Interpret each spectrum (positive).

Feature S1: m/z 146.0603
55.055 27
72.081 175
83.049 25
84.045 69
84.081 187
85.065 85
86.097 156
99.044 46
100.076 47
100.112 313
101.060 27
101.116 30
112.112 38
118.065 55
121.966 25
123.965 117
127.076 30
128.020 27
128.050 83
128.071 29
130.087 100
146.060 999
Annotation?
Composition C9H8NO+; not identified further. A better scan would help confirm this. Much of the strong signal is not assigned to this ion. Retention 0.8 min.

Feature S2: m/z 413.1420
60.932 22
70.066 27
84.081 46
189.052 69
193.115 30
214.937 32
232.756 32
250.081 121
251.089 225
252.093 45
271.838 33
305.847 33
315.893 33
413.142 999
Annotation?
Neutral losses: C6H10O5 to 251.089. By mass alone: 84.081 C5H10N+, 70.066 C4H8N+. Retention 0.9 min.

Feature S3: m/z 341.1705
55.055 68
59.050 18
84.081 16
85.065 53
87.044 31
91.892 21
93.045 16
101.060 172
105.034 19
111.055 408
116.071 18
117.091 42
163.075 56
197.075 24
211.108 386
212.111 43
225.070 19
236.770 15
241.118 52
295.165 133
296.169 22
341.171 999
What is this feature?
Tentatively Miridesap, O=C(O)C1CCCN1C(=O)CCCCC(=O)N1CCCC1C(=O)O (C16H24N2O6, [M+H]+). A better scan would help confirm this. Retention 0.9 min.
Peaks: 55.055: C4H7+; 59.050: C3H7O+; 85.065: C5H9O+; 87.044: C4H7O2+; 93.045: C5H5N2+; 101.060: C5H9O2+; 105.034: C7H5O+; 111.055: C5H7N2O+; 116.071: C5H10NO2+; 117.091: C6H13O2+; 163.075: C10H11O2+ (loss of C6H14N2O4); 211.108: C10H15N2O3+ (loss of C6H10O3); 241.118: C11H17N2O4+ (loss of C5H8O2); 295.165: C15H23N2O4+ (loss of CH2O2); 341.171: C16H25N2O6+ (precursor)
Structure candidates for C16H24N2O6 [M+H]+, most likely first: 51% Miridesap, O=C(O)C1CCCN1C(=O)CCCCC(=O)N1CCCC1C(=O)O; 49% not listed

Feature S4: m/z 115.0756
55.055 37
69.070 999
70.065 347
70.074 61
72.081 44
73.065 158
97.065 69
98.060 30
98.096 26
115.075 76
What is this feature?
Neutral losses: C2H2O to 73.065, CH2O2 to 69.070. By mass alone: 97.065 C6H9O+, 73.065 C4H9O+, 70.065 C4H8N+, 69.070 C5H9+. Retention 0.9 min.

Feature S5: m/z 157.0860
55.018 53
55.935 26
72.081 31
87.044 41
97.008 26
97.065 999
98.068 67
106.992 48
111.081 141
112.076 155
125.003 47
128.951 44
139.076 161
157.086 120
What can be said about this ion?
Ion C8H13O3+, likely [M+H]+ of C8H12O3; structure open. Retention 0.9 min.
Peaks: 55.018: C3H3O+ (loss of C5H10O2); 87.044: C4H7O2+ (loss of C4H6O); 97.065: C6H9O+ (loss of C2H4O2); 111.081: C7H11O+ (loss of CH2O2); 139.076: C8H11O2+ (loss of H2O); 157.086: C8H13O3+ (precursor)
Structure candidates for C8H12O3 [M+H]+, most likely first: 14% 6-(2-oxopropyl)oxan-2-one, CC(=O)CC1CCCC(=O)O1; 8% 5-butanoyloxolan-2-one, CCCC(=O)C1CCC(=O)O1; 4% 3-(3-oxobutyl)oxolan-2-one, CC(=O)CCC1CCOC1=O; 74% not listed

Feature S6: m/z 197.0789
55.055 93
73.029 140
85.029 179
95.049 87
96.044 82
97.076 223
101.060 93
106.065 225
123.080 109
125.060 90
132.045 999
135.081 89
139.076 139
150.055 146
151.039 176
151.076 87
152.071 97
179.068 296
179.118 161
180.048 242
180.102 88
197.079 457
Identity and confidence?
Ion formula probably C8H14NaO4+. A better scan would help confirm this. Retention 0.9 min.

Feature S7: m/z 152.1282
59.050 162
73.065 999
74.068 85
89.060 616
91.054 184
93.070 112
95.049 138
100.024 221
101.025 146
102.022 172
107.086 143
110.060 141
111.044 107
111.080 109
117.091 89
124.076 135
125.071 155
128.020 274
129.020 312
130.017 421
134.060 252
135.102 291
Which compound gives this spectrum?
Tentatively 2-(2-Ethoxyethoxy)ethanol, CCOCCOCCO (C6H14O3, [M+NH4]+). Retention 0.9 min.

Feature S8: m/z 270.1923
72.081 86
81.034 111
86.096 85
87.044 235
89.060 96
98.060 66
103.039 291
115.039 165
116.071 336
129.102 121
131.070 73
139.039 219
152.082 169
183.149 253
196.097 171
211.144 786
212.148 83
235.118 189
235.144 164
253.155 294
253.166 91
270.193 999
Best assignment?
Ion formula probably C12H24N5O2+. A better scan would help confirm this. Retention 0.9 min.
Peaks: 72.081: C4H10N+ (loss of C8H14N4O2); 81.034: C5H5O+ (loss of C7H19N5O); 86.096: C5H12N+ (loss of C7H12N4O2); 87.044: C4H7O2+ (loss of C8H17N5); 98.060: C5H8NO+ (loss of C7H16N4O); 116.071: C5H10NO2+ (loss of C7H14N4); 129.102: C6H13N2O+ (loss of C6H11N3O); 152.082: C7H10N3O+ (loss of C5H14N2O); 183.149: C10H19N2O+ (loss of C2H5N3O); 211.144: C11H19N2O2+ (loss of CH5N3); 253.166: C12H21N4O2+ (loss of NH3); 270.193: C12H24N5O2+ (precursor)
Structure candidates for C12H23N5O2 [M+H]+, most likely first: 27% cyclo(L-Leu-Arg), CC(C)CC1NC(=O)C(CCCNC(=N)N)NC1=O; 3% CCC(C)C1NC(=O)C(CCCNC(=N)N)NC1=O (in silico); 70% not listed

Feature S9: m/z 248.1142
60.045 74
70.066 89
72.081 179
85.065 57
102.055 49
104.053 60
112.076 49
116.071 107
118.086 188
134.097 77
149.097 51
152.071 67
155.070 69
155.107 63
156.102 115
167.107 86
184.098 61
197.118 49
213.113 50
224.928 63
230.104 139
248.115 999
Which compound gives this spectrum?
Ion formula probably C11H14N5O2+. Retention 0.9 min.
Peaks: 60.045: C2H6NO+ (loss of C9H8N4O); 70.066: C4H8N+ (loss of C7H6N4O2); 72.081: C4H10N+ (loss of C7H4N4O2); 85.065: C5H9O+ (loss of C6H5N5O); 102.055: C4H8NO2+ (loss of C7H6N4); 112.076: C6H10NO+ (loss of C5H4N4O); 116.071: C5H10NO2+ (loss of C6H4N4); 134.097: C9H12N+ (loss of C2H2N4O2); 152.071: C8H10NO2+ (loss of C3H4N4); 230.104: C11H12N5O+ (loss of H2O); 248.115: C11H14N5O2+ (precursor)

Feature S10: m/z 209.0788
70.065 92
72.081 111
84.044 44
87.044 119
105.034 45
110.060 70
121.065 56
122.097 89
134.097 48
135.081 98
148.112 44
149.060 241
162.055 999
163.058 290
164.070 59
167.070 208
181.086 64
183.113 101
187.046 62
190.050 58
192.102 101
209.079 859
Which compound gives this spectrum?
Composition C9H14NaO4+; not identified further. This ion alone may not settle the call. Retention 0.9 min.

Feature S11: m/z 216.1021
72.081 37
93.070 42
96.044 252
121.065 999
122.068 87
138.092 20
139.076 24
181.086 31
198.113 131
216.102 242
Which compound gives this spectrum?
Ion formula probably C13H14NO2+. Retention 0.9 min.
Peaks: 93.070: C7H9+ (loss of C6H5NO2); 96.044: C5H6NO+ (loss of C8H8O); 121.065: C8H9O+ (loss of C5H5NO); 216.102: C13H14NO2+ (precursor)

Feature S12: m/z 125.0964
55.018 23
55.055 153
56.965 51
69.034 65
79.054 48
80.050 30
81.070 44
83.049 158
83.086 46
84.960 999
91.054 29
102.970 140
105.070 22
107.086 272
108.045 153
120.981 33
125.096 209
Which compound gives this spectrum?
Ion C8H13O+, likely [M+H]+ of C8H12O; structure open. Much of the strong signal is not assigned to this ion. Retention 0.9 min.

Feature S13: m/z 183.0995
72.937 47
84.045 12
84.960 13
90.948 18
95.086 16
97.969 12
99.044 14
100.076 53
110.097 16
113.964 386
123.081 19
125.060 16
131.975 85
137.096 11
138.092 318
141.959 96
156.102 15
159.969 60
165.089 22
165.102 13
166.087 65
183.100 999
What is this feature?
Reads as inorganic or metal-containing ion. Retention 0.9 min.

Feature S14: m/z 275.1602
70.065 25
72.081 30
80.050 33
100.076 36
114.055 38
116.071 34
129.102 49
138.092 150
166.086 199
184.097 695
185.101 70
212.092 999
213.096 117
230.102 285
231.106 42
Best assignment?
Ion formula probably C12H23N2O5+. Retention 0.9 min.
Peaks: 129.102: C6H13N2O+ (loss of C6H10O4); 138.092: C8H12NO+ (loss of C4H11NO4); 166.086: C9H12NO2+ (loss of C3H11NO3); 184.097: C9H14NO3+ (loss of C3H9NO2); 212.092: C10H14NO4+ (loss of C2H9NO); 230.102: C10H16NO5+ (loss of C2H7N)

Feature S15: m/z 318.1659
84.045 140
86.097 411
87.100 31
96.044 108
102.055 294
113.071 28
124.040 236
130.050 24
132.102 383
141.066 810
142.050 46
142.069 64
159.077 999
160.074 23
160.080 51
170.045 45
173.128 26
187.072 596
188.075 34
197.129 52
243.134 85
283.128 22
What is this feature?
[M+H]+ of C13H23N3O6; a weak lead is Gly-Glu-Leu, CC(C)CC(NC(=O)C(CCC(=O)O)NC(=O)CN)C(=O)O or something close to it. Class: Carboxylic acids and derivatives. Retention 1.0 min.
Peaks: 84.045: C4H6NO+; 86.097: C5H12N+; 96.044: C5H6NO+; 102.055: C4H8NO2+; 124.040: C6H6NO2+ (loss of C7H18N2O4); 132.102: C6H14NO2+ (loss of C7H10N2O4); 141.066: C6H9N2O2+ (loss of C7H15NO4); 142.050: C6H8NO3+ (loss of C7H16N2O3); 159.077: C6H11N2O3+ (loss of C7H13NO3); 170.045: C7H8NO4+ (loss of C6H16N2O2); 187.072: C7H11N2O4+ (loss of C6H13NO2); 197.129: C10H17N2O2+ (loss of C3H7NO4); 243.134: C11H19N2O4+ (loss of C2H5NO2)
Structure candidates for C13H23N3O6 [M+H]+, most likely first: 33% Gly-Glu-Leu, CC(C)CC(NC(=O)C(CCC(=O)O)NC(=O)CN)C(=O)O; 9% Gly-Glu-Ile, CCC(C)C(NC(=O)C(CCC(=O)O)NC(=O)CN)C(=O)O; 58% not listed

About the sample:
Organism or sample type: Homo sapiens
Mass spectrometer: Q Exactive
Study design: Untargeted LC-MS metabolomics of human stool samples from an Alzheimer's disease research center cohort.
Material: stool
Dataset: U19 Stanford ADRC Samples
